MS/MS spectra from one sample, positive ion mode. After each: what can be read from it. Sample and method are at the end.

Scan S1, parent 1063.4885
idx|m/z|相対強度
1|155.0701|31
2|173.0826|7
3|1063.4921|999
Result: Tentative composition C48H80NaO24+. This ion alone may not settle the call. Elutes at 5.5 min.
Peak assignments: 173.0826 C8H13O4+; 1063.4921 C48H80NaO24+ (precursor)

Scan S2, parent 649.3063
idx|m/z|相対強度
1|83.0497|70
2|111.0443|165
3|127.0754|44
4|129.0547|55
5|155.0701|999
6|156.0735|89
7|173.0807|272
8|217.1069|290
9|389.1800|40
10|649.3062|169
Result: Tentative composition C30H49O15+. Elutes at 5.7 min.
Ranked candidates for C30H48O15 [M+H]+: O=C1CCCCC(=O)OCCOCCOC(=O)CCCCC(=O)OCCOCCOC(=O)CCCCC(=O)OCCOCCO1 (in silico) (0.22); something else (0.78)
Peak assignments: 83.0497 C5H7O+; 111.0443 C6H7O2+; 127.0754 C7H11O2+; 129.0547 C6H9O3+; 173.0807 C8H13O4+; 217.1069 C10H17O5+; 389.1800 C18H29O9+; 649.3062 C30H49O15+ (precursor)

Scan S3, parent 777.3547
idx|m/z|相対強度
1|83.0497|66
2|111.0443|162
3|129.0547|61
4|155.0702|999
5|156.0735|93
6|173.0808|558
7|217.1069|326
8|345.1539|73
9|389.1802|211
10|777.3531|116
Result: Tentatively 1,4,7,14,17-pentaoxacyclotricosane-8,13,18,23-tetrone, O=C1CCCCC(=O)OCCOC(=O)CCCCC(=O)OCCOCCO1 (C18H28O9, [2M+H]+). Class: Carboxylic acids and derivatives. This ion alone may not settle the call. Elutes at 5.5 min.
Peak assignments: 83.0497 C5H7O+; 111.0443 C6H7O2+; 129.0547 C6H9O3+; 173.0808 C8H13O4+; 217.1069 C10H17O5+; 345.1539 C16H25O8+; 389.1802 C18H29O9+; 777.3531 C36H57O18+ (precursor)

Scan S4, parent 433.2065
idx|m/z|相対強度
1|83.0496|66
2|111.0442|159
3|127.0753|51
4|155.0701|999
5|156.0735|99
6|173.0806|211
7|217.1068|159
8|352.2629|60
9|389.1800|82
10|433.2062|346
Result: Tentatively 1,4,7,14,17,20-hexaoxacyclohexacosane-8,13,21,26-tetrone, O=C1CCCCC(=O)OCCOCCOC(=O)CCCCC(=O)OCCOCCO1 (C20H32O10, [M+H]+). Elutes at 5.8 min.
Ranked candidates for C20H32O10 [M+H]+: 1,4,7,14,17,20-hexaoxacyclohexacosane-8,13,21,26-tetrone, O=C1CCCCC(=O)OCCOCCOC(=O)CCCCC(=O)OCCOCCO1 (0.67); something else (0.33)
Peak assignments: 83.0496 C5H7O+; 111.0442 C6H7O2+; 127.0753 C7H11O2+; 173.0806 C8H13O4+; 217.1068 C10H17O5+; 389.1800 C18H29O9+; 433.2062 C20H33O10+ (precursor)

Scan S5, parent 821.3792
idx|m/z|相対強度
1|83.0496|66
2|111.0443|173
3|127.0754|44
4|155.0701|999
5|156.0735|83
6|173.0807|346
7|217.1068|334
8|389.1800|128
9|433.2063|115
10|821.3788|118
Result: Tentative composition C38H61O19+. Elutes at 5.5 min.
Ranked candidates for C38H60O19 [M+H]+: O=C1CCCCC(=O)OCCOCCOC(=O)CCCCC(=O)OCCOC(=O)CCCCC(=O)OCCOCCOC(=O)CCCCC(=O)OCCOCCO1 (in silico) (0.18); something else (0.82)
Peak assignments: 83.0496 C5H7O+; 111.0443 C6H7O2+; 127.0754 C7H11O2+; 173.0807 C8H13O4+; 217.1068 C10H17O5+; 389.1800 C18H29O9+; 821.3788 C38H61O19+ (precursor)

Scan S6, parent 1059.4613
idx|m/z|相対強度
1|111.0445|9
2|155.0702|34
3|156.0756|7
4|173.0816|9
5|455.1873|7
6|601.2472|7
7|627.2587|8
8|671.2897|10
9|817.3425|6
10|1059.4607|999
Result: Likely formula C48H76O24 ([M+Na]+, ion C48H76NaO24+). This ion alone may not settle the call. Elutes at 5.9 min.
Peak assignments: 111.0445 C6H7O2+; 173.0816 C8H13O4+; 627.2587 C28H44NaO14+; 1059.4607 C48H76NaO24+ (precursor)

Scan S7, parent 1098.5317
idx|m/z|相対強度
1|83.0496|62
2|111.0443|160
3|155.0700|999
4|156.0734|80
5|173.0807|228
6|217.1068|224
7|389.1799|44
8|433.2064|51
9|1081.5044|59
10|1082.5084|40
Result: Likely formula C50H80O25 ([M+NH4]+, ion C50H84NO25+). Elutes at 5.9 min.
Peak assignments: 83.0496 C5H7O+; 111.0443 C6H7O2+; 173.0807 C8H13O4+; 217.1068 C10H17O5+; 389.1799 C18H29O9+; 1081.5044 C50H81O25+; 1082.5084 C49H80NO25+

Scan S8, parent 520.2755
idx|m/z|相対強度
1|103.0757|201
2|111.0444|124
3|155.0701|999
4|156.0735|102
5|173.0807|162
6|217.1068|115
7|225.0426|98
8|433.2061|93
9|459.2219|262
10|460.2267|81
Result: Likely formula C24H38O11 ([M+NH4]+, ion C24H42NO11+). Elutes at 5.7 min.
Peak assignments: 103.0757 C5H11O2+; 111.0444 C6H7O2+; 173.0807 C8H13O4+; 217.1068 C10H17O5+; 433.2061 C20H33O10+; 459.2219 C22H35O10+

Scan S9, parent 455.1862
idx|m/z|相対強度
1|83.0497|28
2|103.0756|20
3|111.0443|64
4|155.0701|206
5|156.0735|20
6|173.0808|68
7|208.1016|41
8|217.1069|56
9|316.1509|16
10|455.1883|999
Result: Tentatively Lactone G (AA-DEG), O=C1CCCCC(=O)OCCOCCO1 (C10H16O5, [2M+Na]+). This ion alone may not settle the call. Elutes at 5.9 min.
Peak assignments: 83.0497 C5H7O+; 103.0756 C5H11O2+; 111.0443 C6H7O2+; 173.0808 C8H13O4+; 455.1883 C20H32NaO10+ (precursor)

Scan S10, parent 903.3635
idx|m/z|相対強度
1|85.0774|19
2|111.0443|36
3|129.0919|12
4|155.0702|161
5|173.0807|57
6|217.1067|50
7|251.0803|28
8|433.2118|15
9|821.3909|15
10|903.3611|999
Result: Likely formula C40H64O20 ([M+K]+, ion C40H64KO20+). This ion alone may not settle the call. Elutes at 5.5 min.
Peak assignments: 111.0443 C6H7O2+; 129.0919 C7H13O2+; 173.0807 C8H13O4+; 217.1067 C10H17O5+; 903.3611 C40H64KO20+ (precursor)

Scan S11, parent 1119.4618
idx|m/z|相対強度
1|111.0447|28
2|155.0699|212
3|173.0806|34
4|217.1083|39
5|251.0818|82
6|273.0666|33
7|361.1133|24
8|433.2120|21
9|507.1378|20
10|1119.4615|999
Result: Tentative composition C50H80KO25+. This ion alone may not settle the call. Elutes at 6.0 min.
Peak assignments: 111.0447 C6H7O2+; 173.0806 C8H13O4+; 217.1083 C10H17O5+; 251.0818 C15H16KO+; 273.0666 C17H14KO+; 361.1133 C15H21O10+; 1119.4615 C50H80KO25+ (precursor)

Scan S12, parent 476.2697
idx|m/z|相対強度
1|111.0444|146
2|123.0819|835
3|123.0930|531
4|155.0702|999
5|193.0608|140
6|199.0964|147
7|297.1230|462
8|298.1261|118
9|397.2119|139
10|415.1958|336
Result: Small ions: 123.0930 C7H11N2+, 123.0819 C8H11O+. Elutes at 5.7 min.

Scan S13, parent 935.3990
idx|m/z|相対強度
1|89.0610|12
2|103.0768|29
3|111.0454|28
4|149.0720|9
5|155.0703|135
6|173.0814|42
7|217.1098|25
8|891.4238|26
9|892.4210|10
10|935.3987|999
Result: Small ions: 103.0768 C5H11O2+, 89.0610 C4H9O2+. Elutes at 5.7 min.

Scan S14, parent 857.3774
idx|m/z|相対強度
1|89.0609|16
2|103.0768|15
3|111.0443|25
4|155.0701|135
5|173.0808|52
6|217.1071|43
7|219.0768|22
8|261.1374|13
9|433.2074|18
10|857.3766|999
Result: Small ions: 103.0768 C5H11O2+, 89.0609 C4H9O2+. Elutes at 5.7 min.

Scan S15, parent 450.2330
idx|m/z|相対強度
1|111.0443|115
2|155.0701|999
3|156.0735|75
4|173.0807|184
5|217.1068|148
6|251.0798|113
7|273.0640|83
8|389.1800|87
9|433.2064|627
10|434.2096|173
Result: [M+NH4]+ of C20H32O10, probably 1,4,7,14,17,20-hexaoxacyclohexacosane-8,13,21,26-tetrone, O=C1CCCCC(=O)OCCOCCOC(=O)CCCCC(=O)OCCOCCO1. Elutes at 5.7 min.
Ranked candidates for C20H32O10 [M+NH4]+: 1,4,7,14,17,20-hexaoxacyclohexacosane-8,13,21,26-tetrone, O=C1CCCCC(=O)OCCOCCOC(=O)CCCCC(=O)OCCOCCO1 (0.73); something else (0.27)
Peak assignments: 111.0443 C6H7O2+; 173.0807 C8H13O4+; 217.1068 C10H17O5+; 389.1800 C18H29O9+; 433.2064 C20H33O10+

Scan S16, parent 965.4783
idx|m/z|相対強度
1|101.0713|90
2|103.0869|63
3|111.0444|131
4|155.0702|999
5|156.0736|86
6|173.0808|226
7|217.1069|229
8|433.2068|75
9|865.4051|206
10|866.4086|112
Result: Small ions: 103.0869 C4H11N2O+, 101.0713 C4H9N2O+. Elutes at 5.5 min.

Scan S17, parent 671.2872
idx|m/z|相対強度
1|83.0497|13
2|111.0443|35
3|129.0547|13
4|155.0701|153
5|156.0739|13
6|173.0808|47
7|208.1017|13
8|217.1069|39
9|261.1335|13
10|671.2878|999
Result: Likely formula C30H48O15 ([M+Na]+, ion C30H48NaO15+). This ion alone may not settle the call. Elutes at 5.5 min.
Peak assignments: 83.0497 C5H7O+; 111.0443 C6H7O2+; 129.0547 C6H9O3+; 173.0808 C8H13O4+; 671.2878 C30H48NaO15+ (precursor)

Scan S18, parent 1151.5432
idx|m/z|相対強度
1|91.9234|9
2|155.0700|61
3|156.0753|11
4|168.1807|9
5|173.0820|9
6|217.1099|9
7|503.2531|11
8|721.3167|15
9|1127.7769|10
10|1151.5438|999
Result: Likely formula C26H44O13 ([2M+Na]+, ion C52H88NaO26+). This ion alone may not settle the call. Elutes at 5.5 min.
Peak assignments: 173.0820 C8H13O4+; 1151.5438 C52H88NaO26+ (precursor)

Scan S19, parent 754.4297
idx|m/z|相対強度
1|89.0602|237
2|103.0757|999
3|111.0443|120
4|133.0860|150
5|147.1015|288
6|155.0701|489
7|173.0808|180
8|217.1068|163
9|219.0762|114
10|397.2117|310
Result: Small ions: 89.0602 C4H9O2+. Often a marker: 89.0602 (polyethylene glycol unit); isomers are possible. Elutes at 6.0 min.

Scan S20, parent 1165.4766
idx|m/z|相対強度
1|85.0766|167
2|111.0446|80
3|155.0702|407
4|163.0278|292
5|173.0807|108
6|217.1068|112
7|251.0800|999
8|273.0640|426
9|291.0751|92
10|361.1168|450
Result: Small ions: 85.0766 C4H9N2+. Elutes at 6.0 min.

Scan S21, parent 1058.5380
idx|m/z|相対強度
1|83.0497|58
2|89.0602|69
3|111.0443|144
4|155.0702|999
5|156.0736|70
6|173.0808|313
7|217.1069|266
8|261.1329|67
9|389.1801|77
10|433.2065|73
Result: Tentative composition C48H84NO24+. Elutes at 5.5 min.
Peak assignments: 83.0497 C5H7O+; 89.0602 C4H9O2+; 111.0443 C6H7O2+; 173.0808 C8H13O4+; 217.1069 C10H17O5+; 261.1329 C12H21O6+; 389.1801 C18H29O9+; 433.2065 C20H33O10+

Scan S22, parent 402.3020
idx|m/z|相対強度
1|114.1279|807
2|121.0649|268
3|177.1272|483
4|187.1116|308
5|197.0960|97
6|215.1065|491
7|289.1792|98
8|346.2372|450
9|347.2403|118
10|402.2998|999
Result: Formula candidates: C25H40NO3+ 0.66. Top candidate: [M+H]+ of C25H39NO3. Assuming C25H40NO3+: main product ions: 346.2372 C21H32NO3+, 289.1792 C18H25O3+, 215.1065 C14H15O2+, 197.0960 C14H13O+, 187.1116 C13H15O+, 177.1272 C12H17O+, 121.0649 C8H9O+, 114.1279 C7H16N+. Elutes at 6.0 min.

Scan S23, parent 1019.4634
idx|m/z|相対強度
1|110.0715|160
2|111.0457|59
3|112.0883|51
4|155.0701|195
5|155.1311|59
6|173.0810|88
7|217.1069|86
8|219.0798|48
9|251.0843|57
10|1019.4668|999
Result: Small ions: 111.0457 C6H7O2+. Elutes at 5.6 min.

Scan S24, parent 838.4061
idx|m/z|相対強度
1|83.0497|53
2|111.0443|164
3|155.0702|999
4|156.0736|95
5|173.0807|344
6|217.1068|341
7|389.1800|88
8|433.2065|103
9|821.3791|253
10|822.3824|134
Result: Likely formula C38H60O19 ([M+NH4]+, ion C38H64NO19+). Elutes at 5.7 min.
Peak assignments: 83.0497 C5H7O+; 111.0443 C6H7O2+; 173.0807 C8H13O4+; 217.1068 C10H17O5+; 389.1800 C18H29O9+; 433.2065 C20H33O10+; 821.3791 C38H61O19+; 822.3824 C37H60NO19+

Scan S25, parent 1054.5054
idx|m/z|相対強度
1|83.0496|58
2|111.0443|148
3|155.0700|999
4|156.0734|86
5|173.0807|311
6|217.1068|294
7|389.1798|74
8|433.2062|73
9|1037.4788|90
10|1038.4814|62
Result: Tentative composition C48H80NO24+. Elutes at 5.9 min.
Peak assignments: 83.0496 C5H7O+; 111.0443 C6H7O2+; 173.0807 C8H13O4+; 217.1068 C10H17O5+; 389.1798 C18H29O9+; 1037.4788 C48H77O24+; 1038.4814 C47H76NO24+

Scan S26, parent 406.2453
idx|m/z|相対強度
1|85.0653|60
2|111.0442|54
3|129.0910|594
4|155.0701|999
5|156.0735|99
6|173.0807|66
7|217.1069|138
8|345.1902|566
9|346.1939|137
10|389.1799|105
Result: Formula candidates: C19H36NO8+ 0.17. Elutes at 5.7 min.

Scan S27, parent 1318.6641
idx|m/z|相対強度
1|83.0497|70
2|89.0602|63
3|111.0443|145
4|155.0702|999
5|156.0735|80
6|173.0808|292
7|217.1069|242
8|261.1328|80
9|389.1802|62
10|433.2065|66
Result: Tentative composition C60H104NO30+. This ion alone may not settle the call. Elutes at 5.9 min.
Peak assignments: 83.0497 C5H7O+; 89.0602 C4H9O2+; 111.0443 C6H7O2+; 173.0808 C8H13O4+; 217.1069 C10H17O5+; 261.1328 C12H21O6+; 389.1802 C18H29O9+; 433.2065 C20H33O10+

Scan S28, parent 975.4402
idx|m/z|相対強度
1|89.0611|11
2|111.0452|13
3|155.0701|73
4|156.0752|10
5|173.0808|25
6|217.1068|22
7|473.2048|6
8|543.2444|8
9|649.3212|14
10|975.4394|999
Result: Tentative composition C44H72NaO22+. This ion alone may not settle the call. Elutes at 5.6 min.
Peak assignments: 89.0611 C4H9O2+; 111.0452 C6H7O2+; 173.0808 C8H13O4+; 975.4394 C44H72NaO22+ (precursor)

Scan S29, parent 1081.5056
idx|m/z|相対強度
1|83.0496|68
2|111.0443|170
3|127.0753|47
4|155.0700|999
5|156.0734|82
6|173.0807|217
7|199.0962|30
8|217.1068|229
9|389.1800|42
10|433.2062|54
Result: Tentative composition C50H81O25+. Elutes at 5.9 min.
Peak assignments: 83.0496 C5H7O+; 111.0443 C6H7O2+; 127.0753 C7H11O2+; 173.0807 C8H13O4+; 217.1068 C10H17O5+; 389.1800 C18H29O9+

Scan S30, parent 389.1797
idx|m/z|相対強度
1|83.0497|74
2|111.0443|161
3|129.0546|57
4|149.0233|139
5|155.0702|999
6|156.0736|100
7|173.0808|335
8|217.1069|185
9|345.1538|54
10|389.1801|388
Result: Tentatively 1,4,7,14,17-pentaoxacyclotricosane-8,13,18,23-tetrone, O=C1CCCCC(=O)OCCOC(=O)CCCCC(=O)OCCOCCO1 (C18H28O9, [M+H]+). Elutes at 5.9 min.
Ranked candidates for C18H28O9 [M+H]+: 1,4,7,14,17-pentaoxacyclotricosane-8,13,18,23-tetrone, O=C1CCCCC(=O)OCCOC(=O)CCCCC(=O)OCCOCCO1 (0.65); something else (0.35)
Peak assignments: 83.0497 C5H7O+; 111.0443 C6H7O2+; 129.0546 C6H9O3+; 149.0233 C8H5O3+; 173.0808 C8H13O4+; 217.1069 C10H17O5+; 345.1538 C16H25O8+; 389.1801 C18H29O9+ (precursor)

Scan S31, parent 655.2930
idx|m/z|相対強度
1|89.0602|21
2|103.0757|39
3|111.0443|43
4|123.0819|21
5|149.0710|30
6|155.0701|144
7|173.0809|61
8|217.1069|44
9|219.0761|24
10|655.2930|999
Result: Small ions: 123.0819 C8H11O+, 89.0602 C4H9O2+. Elutes at 5.6 min.

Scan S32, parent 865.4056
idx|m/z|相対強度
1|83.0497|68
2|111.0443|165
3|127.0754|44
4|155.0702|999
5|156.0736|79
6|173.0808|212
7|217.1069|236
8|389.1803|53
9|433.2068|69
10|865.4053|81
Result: Tentative composition C40H65O20+. Elutes at 5.6 min.
Peak assignments: 83.0497 C5H7O+; 111.0443 C6H7O2+; 127.0754 C7H11O2+; 173.0808 C8H13O4+; 217.1069 C10H17O5+; 389.1803 C18H29O9+; 433.2068 C20H33O10+; 865.4053 C40H65O20+ (precursor)

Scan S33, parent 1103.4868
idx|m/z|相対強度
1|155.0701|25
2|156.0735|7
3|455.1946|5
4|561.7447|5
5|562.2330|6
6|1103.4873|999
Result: Tentative composition C52H79O25+. A better scan would help confirm this. Elutes at 5.9 min.
Ranked candidates for C52H78O25 [M+H]+: COCC1OC(OC2C(COCc3ccccc3)OC(C)C(OC)C2OC)C(OC)C(OC)C1OC1OC(CO)C(OC2OC(CO)C(OC3OC4COC(c5ccccc5)OC4C(O)C3O)C(O)C2O)C(OC)C1OC (0.11); something else (0.89)
Peak assignments: 455.1946 C22H31O10+; 1103.4873 C52H79O25+ (precursor)

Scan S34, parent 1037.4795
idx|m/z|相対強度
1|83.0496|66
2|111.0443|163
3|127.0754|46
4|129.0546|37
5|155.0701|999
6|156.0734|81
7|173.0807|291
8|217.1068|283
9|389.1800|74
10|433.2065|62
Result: Tentative composition C48H77O24+. Elutes at 5.9 min.
Peak assignments: 83.0496 C5H7O+; 111.0443 C6H7O2+; 127.0754 C7H11O2+; 173.0807 C8H13O4+; 217.1068 C10H17O5+; 389.1800 C18H29O9+; 433.2065 C20H33O10+

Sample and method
Organism or sample type: Homo sapiens
MS platform: Q Exactive
Preparation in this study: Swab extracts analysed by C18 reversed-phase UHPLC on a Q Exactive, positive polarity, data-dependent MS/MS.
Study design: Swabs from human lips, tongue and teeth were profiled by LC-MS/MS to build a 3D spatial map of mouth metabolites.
Method: C18 RP-UHPLC, Q Exactive, positive mode
Material: mouth swab
Project: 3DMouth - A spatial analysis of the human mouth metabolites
